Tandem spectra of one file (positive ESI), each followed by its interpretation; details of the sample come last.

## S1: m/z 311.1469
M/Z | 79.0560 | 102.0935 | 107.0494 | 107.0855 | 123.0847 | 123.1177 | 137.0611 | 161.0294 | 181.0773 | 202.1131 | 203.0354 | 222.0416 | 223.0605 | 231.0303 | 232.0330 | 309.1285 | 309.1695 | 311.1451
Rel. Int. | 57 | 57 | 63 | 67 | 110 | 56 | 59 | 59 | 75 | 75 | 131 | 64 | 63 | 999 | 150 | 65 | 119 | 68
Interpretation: Low-mass fragments fit 123.1177 C9H15+, 107.0855 C8H11+. It comes off at 2.9 min.

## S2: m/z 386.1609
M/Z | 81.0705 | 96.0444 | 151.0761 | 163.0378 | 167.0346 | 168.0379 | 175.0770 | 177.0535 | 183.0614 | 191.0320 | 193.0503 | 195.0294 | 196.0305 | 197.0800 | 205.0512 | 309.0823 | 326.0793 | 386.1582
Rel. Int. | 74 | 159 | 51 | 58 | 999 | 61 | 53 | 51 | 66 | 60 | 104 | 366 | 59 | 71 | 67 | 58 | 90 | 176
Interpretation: Likely formula C21H23NO6 ([M+H]+, ion C21H24NO6+). It comes off at 3.0 min.
Assigned peaks: 81.0705 C6H9+ | 96.0444 C5H6NO+ | 151.0761 C9H11O2+ | 167.0346 C8H7O4+ | 175.0770 C11H11O2+ | 193.0503 C10H9O4+ (C11H15NO2 lost) | 195.0294 C9H7O5+ (C12H17NO lost) | 197.0800 C10H13O4+ (C11H11NO2 lost) | 205.0512 C11H9O4+ (C10H15NO2 lost) | 386.1582 C21H24NO6+ precursor

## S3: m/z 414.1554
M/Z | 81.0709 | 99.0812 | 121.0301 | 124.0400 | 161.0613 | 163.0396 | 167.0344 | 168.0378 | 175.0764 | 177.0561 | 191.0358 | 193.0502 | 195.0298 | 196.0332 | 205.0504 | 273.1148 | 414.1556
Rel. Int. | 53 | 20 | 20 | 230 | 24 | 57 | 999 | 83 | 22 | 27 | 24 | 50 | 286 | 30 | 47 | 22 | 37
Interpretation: Likely formula C22H23NO7 ([M+H]+, ion C22H24NO7+). It comes off at 3.1 min.
Assigned peaks: 81.0709 C6H9+ | 124.0400 C6H6NO2+ | 163.0396 C9H7O3+ | 167.0344 C8H7O4+ | 193.0502 C10H9O4+ | 195.0298 C9H7O5+ | 205.0504 C11H9O4+ | 414.1556 C22H24NO7+ precursor

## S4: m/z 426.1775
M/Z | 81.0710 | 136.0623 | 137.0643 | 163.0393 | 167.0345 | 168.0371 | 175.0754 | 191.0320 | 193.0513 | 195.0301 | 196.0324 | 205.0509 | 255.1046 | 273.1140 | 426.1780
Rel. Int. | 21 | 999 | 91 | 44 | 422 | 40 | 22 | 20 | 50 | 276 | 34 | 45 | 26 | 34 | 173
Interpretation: Likely formula C21H23N5O5 ([M+H]+, ion C21H24N5O5+). It comes off at 3.2 min.
Assigned peaks: 136.0623 C5H6N5+ | 163.0393 C9H7O3+ | 167.0345 C8H7O4+ | 426.1780 C21H24N5O5+ precursor
Ranked candidates for C21H23N5O5 [M+H]+: CC1CCCC(n2cnc3c(N)ncnc32)CC(=O)c2c(O)cc(O)cc2CC(=O)O1 (in silico), p=0.17 | something else, p=0.83

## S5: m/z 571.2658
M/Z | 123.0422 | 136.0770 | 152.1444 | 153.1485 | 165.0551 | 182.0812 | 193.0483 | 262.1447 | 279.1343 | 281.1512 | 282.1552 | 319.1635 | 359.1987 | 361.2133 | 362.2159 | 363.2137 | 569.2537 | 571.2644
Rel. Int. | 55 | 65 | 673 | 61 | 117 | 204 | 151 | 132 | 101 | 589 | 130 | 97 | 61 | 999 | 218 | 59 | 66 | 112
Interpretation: Low-mass fragments fit 152.1444 C10H18N+, 136.0770 C8H10NO+. It comes off at 3.2 min.

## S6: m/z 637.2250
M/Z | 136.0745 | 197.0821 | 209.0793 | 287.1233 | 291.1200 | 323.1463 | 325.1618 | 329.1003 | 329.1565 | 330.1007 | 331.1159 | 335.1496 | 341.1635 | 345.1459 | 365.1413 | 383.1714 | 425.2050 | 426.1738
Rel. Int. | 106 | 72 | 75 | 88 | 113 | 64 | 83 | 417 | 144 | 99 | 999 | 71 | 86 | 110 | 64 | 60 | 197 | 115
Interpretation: Tentative formulas, best first: C29H37N2O14+ (score 0.12, explains 100%). It comes off at 3.3 min.

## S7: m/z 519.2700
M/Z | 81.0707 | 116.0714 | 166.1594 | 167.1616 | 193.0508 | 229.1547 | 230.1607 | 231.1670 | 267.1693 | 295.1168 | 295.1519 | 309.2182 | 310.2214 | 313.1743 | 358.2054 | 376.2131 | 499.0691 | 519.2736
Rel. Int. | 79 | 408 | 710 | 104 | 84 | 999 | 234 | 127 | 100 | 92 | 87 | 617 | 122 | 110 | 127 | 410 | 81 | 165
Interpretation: Low-mass fragments fit 166.1594 C11H20N+, 116.0714 C5H10NO2+, 81.0707 C6H9+. It comes off at 3.3 min.

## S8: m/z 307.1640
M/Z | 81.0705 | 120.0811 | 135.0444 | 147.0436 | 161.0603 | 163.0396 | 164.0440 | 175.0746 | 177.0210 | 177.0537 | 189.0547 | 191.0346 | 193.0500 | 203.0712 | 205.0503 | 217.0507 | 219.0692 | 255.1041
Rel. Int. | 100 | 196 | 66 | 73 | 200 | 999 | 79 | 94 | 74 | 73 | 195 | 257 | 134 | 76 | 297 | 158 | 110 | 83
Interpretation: Likely formula C16H22N2O4 ([M+H]+, ion C16H23N2O4+). This scan alone may not settle the call. It comes off at 3.3 min.
Assigned peaks: 81.0705 C6H9+ | 120.0811 C8H10N+ (C8H13NO4 lost) | 135.0444 C8H7O2+ (C8H16N2O2 lost) | 147.0436 C9H7O2+ (C7H16N2O2 lost) | 161.0603 C10H9O2+ (C6H14N2O2 lost) | 163.0396 C9H7O3+ (C7H16N2O lost) | 175.0746 C11H11O2+ (C5H12N2O2 lost) | 189.0547 C11H9O3+ (C5H14N2O lost) | 191.0346 C10H7O4+ (C6H16N2 lost) | 193.0500 C10H9O4+ (C6H14N2 lost) | 203.0712 C12H11O3+ (C4H12N2O lost) | 205.0503 C11H9O4+ (C5H14N2 lost)
Ranked candidates for C16H22N2O4 [M+H]+: Acetyl-valyl-phenylalanine, CC(=O)NC(C(=O)NC(Cc1ccccc1)C(=O)O)C(C)C, p=0.34 | something else, p=0.66

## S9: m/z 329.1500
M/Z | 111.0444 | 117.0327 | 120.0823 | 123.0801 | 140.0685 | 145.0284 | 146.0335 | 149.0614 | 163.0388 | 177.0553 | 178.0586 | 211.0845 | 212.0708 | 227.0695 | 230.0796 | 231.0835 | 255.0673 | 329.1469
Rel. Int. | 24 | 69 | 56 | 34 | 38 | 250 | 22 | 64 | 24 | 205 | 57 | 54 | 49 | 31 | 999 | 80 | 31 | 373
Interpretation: Tentatively acetyl-phenylalanylvaline, CC(=O)NC(Cc1ccccc1)C(=O)NC(C(=O)O)C(C)C or a related isomer (C16H22N2O4, [M+Na]+). It comes off at 3.4 min.
Assigned peaks: 120.0823 C8H10N+ | 145.0284 C9H5O2+ (C7H17N2NaO2 lost) | 149.0614 C9H9O2+ (C7H13N2NaO2 lost) | 177.0553 C10H9O3+ (C6H13N2NaO lost) | 211.0845 C11H12N2NaO+ (C5H10O3 lost) | 212.0708 C13H10NO2+ (C3H12NNaO2 lost) | 230.0796 C11H13NNaO3+ (C5H9NO lost) | 329.1469 C16H22N2NaO4+ precursor
Ranked candidates for C16H22N2O4 [M+Na]+: acetyl-phenylalanylvaline, CC(=O)NC(Cc1ccccc1)C(=O)NC(C(=O)O)C(C)C, p=0.63 | CCCC(NC(=O)C(Cc1ccccc1)NC(C)=O)C(=O)O (in silico), p=0.03 | something else, p=0.34

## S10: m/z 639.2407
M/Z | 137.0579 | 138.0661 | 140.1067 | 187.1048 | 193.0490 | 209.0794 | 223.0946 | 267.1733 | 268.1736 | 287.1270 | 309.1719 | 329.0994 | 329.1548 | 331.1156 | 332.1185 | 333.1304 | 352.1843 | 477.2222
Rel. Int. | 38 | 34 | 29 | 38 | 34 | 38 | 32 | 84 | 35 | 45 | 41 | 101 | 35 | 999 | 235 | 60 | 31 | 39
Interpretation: Tentatively CC1CCCC(O)CC(=O)Cc2cc(O)cc(O)c2C(=O)O1 or a related isomer (C16H20O6, [2M+Na]+). Another ion of the same compound would help confirm this. It comes off at 3.5 min.
Assigned peaks: 309.1719 C17H25O5+

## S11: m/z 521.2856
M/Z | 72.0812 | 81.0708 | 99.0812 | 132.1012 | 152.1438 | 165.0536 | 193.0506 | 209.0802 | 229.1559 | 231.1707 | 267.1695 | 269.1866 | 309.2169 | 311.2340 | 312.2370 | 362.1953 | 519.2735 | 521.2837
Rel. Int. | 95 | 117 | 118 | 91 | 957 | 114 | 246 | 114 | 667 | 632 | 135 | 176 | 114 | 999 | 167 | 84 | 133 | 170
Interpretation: Low-mass fragments fit 152.1438 C10H18N+, 81.0708 C6H9+, 72.0812 C4H10N+. It comes off at 3.5 min.

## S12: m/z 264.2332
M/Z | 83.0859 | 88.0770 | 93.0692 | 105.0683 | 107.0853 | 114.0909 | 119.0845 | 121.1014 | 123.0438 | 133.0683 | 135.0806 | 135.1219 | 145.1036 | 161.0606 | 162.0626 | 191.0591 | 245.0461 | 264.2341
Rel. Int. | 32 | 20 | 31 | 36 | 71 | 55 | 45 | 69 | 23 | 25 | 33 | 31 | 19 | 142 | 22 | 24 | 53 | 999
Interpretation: Ion formula probably C17H30NO+. It comes off at 3.5 min.

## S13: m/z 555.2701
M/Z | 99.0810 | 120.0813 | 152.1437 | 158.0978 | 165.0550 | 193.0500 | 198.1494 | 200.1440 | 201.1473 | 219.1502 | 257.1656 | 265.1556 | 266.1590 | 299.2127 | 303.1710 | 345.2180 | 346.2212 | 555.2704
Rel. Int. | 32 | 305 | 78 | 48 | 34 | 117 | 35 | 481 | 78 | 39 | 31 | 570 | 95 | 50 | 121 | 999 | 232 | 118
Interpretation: Low-mass fragments fit 152.1437 C10H18N+, 120.0813 C8H10N+. Commonly read as 120.0813 (phenylalanine immonium), though other structures fit. It comes off at 3.5 min.

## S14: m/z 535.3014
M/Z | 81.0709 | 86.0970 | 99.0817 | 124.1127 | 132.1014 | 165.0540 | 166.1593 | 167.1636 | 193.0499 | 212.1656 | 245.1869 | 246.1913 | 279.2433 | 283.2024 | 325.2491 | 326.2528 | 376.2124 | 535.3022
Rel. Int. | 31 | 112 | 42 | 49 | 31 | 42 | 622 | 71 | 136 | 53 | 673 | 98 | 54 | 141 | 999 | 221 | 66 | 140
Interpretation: Low-mass fragments fit 166.1593 C11H20N+, 86.0970 C5H12N+. It comes off at 3.5 min.

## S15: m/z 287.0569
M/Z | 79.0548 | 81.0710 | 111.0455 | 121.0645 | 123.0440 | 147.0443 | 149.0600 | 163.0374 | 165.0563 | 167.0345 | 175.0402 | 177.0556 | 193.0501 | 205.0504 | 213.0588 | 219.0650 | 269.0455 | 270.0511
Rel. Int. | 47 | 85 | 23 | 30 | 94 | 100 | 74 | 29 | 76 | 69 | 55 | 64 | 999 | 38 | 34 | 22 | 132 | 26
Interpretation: Ion formula probably C15H11O6+. It comes off at 3.6 min.

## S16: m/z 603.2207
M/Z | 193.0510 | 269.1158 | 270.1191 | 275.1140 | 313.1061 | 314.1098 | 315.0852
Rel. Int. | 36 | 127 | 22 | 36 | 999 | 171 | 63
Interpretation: Ion formula probably C32H36NaO10+. It comes off at 3.6 min.
Assigned peaks: 269.1158 C15H18NaO3+

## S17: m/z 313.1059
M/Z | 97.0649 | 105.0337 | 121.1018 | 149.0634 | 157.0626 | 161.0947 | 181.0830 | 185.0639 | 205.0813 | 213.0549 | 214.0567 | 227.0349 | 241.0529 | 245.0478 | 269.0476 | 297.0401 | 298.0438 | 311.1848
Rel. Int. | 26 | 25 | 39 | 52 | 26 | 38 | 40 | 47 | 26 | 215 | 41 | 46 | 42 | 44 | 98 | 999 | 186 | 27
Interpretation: Ion formula probably C16H18NaO5+. Another ion of the same compound would help confirm this. Much of the strong signal is not assigned to this ion. It comes off at 3.6 min.

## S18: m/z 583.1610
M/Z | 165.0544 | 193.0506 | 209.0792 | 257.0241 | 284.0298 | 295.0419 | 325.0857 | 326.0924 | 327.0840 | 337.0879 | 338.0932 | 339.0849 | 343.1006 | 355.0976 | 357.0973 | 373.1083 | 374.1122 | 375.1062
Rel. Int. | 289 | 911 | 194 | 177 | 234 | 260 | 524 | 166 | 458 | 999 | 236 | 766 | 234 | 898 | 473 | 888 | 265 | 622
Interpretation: Ion formula probably C33H27O10+. It comes off at 3.7 min.
Assigned peaks: 165.0544 C9H9O3+ | 193.0506 C10H9O4+ | 325.0857 C22H13O3+ | 326.0924 C22H14O3+• | 337.0879 C23H13O3+ | 355.0976 C23H15O4+ | 357.0973 C19H17O7+ | 373.1083 C23H17O5+ | 375.1062 C19H19O8+

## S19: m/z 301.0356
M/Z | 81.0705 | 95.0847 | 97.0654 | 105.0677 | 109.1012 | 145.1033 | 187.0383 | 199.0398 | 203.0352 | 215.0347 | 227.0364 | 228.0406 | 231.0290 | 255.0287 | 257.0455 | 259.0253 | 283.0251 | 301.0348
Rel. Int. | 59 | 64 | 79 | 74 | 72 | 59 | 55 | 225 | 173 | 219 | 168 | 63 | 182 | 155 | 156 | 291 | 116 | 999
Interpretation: Likely formula C15H8O7 ([M+H]+, ion C15H9O7+). It comes off at 3.8 min.
Assigned peaks: 187.0383 C11H7O3+ (C4H2O4 lost) | 199.0398 C12H7O3+ (C3H2O4 lost) | 203.0352 C11H7O4+ (C4H2O3 lost) | 215.0347 C12H7O4+ (C3H2O3 lost) | 227.0364 C13H7O4+ (C2H2O3 lost) | 231.0290 C12H7O5+ (C3H2O2 lost) | 257.0455 C14H9O5+ (CO2 lost) | 259.0253 C13H7O6+ (C2H2O lost) | 301.0348 C15H9O7+ precursor

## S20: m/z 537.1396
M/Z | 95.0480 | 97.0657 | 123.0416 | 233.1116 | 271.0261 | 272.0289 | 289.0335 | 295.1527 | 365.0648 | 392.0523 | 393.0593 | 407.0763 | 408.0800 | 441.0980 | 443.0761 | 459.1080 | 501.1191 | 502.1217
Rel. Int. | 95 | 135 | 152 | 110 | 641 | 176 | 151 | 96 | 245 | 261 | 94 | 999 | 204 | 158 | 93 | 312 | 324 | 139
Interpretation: Losses from the precursor: 2 H2O to 501.1191. It comes off at 3.9 min.

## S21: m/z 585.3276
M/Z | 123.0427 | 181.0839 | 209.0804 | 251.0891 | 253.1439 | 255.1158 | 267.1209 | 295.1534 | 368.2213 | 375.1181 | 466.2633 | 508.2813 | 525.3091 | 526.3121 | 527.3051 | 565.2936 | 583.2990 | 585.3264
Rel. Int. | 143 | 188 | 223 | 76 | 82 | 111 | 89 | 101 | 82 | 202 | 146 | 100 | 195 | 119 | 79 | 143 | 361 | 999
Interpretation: Losses from the precursor: C2H4O2 to 525.3091. It comes off at 3.9 min.

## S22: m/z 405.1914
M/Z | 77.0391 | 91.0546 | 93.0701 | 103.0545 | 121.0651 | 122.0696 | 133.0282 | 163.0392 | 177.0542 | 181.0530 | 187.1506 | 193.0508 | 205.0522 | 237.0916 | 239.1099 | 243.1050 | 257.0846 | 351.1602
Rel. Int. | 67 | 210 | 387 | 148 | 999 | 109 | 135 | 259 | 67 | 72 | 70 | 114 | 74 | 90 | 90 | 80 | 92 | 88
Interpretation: Likely formula C22H28O7 ([M+H]+, ion C22H29O7+). It comes off at 3.9 min.
Assigned peaks: 77.0391 C6H5+ | 91.0546 C7H7+ | 93.0701 C7H9+ | 103.0545 C8H7+ | 121.0651 C8H9O+ | 133.0282 C8H5O2+ | 163.0392 C9H7O3+ | 177.0542 C10H9O3+ | 193.0508 C10H9O4+ | 351.1602 C22H23O4+ (3 H2O lost)

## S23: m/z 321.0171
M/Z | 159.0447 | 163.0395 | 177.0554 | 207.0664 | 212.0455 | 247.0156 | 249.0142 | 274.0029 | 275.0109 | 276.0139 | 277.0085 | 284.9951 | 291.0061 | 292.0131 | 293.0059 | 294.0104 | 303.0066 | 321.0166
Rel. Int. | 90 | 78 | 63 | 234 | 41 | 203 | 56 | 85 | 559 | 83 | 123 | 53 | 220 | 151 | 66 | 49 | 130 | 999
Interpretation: Tentatively O=C1c2cc(CO)cc(O)c2C(=O)c2c1cc(O)c(Cl)c2O or a related isomer (C15H9ClO6, [M+H]+). Likely class: Anthracenes. It comes off at 4.0 min.
Assigned peaks: 159.0447 C10H7O2+ (C5H3ClO4 lost) | 163.0395 C9H7O3+ (C6H3ClO3 lost) | 247.0156 C13H8ClO3+ (C2H2O3 lost) | 274.0029 C14H7ClO4+• | 275.0109 C14H8ClO4+ (CH2O2 lost) | 291.0061 C14H8ClO5+ (CH2O lost) | 292.0131 C14H9ClO5+• | 303.0066 C15H8ClO5+ (H2O lost) | 321.0166 C15H10ClO6+ precursor
Ranked candidates for C15H9ClO6 [M+H]+: O=C1c2cc(CO)cc(O)c2C(=O)c2c1cc(O)c(Cl)c2O, p=0.45 | 5-Chloro-w-hydroxyemodin, O=C1c2c(O)cc(CO)cc2C(=O)c2c(Cl)c(O)cc(O)c21, p=0.03 | something else, p=0.52

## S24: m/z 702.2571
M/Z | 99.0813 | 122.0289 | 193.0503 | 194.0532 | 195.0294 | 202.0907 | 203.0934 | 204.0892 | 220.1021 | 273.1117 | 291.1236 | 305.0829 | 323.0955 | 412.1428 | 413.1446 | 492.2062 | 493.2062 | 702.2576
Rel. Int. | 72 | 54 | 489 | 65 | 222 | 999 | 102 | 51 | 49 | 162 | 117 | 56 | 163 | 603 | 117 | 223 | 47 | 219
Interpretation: Ion formula probably C38H40NO12+. Another ion of the same compound would help confirm this. It comes off at 4.0 min.
Assigned peaks: 99.0813 C6H11O+ | 193.0503 C10H9O4+ | 195.0294 C9H7O5+ | 273.1117 C16H17O4+ | 291.1236 C16H19O5+ | 305.0829 C19H13O4+ | 323.0955 C22H13NO2+• | 412.1428 C22H22NO7+ | 702.2576 C38H40NO12+ precursor

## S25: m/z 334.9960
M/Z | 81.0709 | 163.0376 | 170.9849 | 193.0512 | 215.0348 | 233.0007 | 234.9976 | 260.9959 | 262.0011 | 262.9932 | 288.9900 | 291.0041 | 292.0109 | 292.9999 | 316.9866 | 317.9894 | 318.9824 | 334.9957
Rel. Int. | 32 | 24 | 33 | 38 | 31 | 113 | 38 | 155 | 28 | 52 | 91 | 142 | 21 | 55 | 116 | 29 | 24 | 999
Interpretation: Losses from the precursor: H2O to 316.9866, CH2O2 to 288.9900, C2H2O3 to 260.9959. Low-mass fragments fit 81.0709 C6H9+. It comes off at 4.1 min.

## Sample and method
Source: Eucasphaeria capensis
MS platform: impact HD
Preparation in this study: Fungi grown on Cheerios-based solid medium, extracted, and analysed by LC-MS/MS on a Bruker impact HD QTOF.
Material: fungal culture extract
Medium: Cheerios-based medium
Study: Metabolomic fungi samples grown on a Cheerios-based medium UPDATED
Keywords: Metabolomic, fungi, Microbes, Cheerios
